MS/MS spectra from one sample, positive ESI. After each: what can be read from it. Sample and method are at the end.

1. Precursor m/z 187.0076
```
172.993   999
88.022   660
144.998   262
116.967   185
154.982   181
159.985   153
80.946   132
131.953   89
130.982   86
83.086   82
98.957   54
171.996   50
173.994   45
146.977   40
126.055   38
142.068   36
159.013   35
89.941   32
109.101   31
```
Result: Unassigned. The spectrum may be mixed. Retention time: 1634 s. CE 30.

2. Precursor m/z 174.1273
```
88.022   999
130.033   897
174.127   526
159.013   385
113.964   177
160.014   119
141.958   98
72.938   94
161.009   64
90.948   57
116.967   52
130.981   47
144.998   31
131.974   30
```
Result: Best ion formula, uncertain: C12H16N+. The call may need more than this one scan. Some main peaks are unassigned, so the spectrum may be mixed. The spectrum may be mixed. Retention time: 1634 s. CE 30.

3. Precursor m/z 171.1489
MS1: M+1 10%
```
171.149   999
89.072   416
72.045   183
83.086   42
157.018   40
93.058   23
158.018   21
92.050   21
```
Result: Main product ions: 92.050 C6H6N+, 89.072 C3H9N2O+, 83.086 C6H11+, 72.045 C3H6NO+. [M+H]+ of C9H18N2O; best candidate, uncertain: 3-Cyclohexyl-1,1-dimethylurea, CN(C)C(=O)NC1CCCCC1. Retention time: 1635 s. CE 30.
Chance of each structure for C9H18N2O [M+H]+: 3-Cyclohexyl-1,1-dimethylurea, CN(C)C(=O)NC1CCCCC1 (0.65) | not listed (0.35)

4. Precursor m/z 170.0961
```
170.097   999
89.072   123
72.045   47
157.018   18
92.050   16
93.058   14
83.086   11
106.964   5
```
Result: Precursor loses C6H6 to 92.050. Composition C12H12N+; not identified further. Retention time: 1635 s. CE 30.

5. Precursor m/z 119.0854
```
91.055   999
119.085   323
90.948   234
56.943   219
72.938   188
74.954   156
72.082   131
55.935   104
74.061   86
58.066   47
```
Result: Precursor loses C2H4 to 91.055. Composition C9H11+; not identified further. May be an in-source fragment. The spectrum may be mixed. Retention time: 1635 s. CE 30.

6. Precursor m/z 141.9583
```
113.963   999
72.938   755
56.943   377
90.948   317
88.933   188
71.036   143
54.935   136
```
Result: Reads as inorganic or metal-containing ion. Retention time: 1636 s. CE 30.

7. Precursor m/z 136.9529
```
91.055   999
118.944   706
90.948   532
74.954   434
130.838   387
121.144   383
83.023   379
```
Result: Reads as inorganic or metal-containing ion. Retention time: 1636 s. CE 30.

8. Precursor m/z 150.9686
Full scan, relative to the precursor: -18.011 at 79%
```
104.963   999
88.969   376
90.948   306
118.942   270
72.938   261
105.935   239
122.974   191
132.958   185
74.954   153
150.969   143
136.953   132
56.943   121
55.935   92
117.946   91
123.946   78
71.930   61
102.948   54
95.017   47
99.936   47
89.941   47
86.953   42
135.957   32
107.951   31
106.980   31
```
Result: Reads as inorganic or metal-containing ion. Retention time: 1636 s. CE 30.

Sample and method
Species: Homo sapiens
Instrument: Agilent 6545 QTOF
Genotype: control (empty vector)
Extract: 80% methanol
Material: breast cancer cells
Strain: MDA-MB-231
This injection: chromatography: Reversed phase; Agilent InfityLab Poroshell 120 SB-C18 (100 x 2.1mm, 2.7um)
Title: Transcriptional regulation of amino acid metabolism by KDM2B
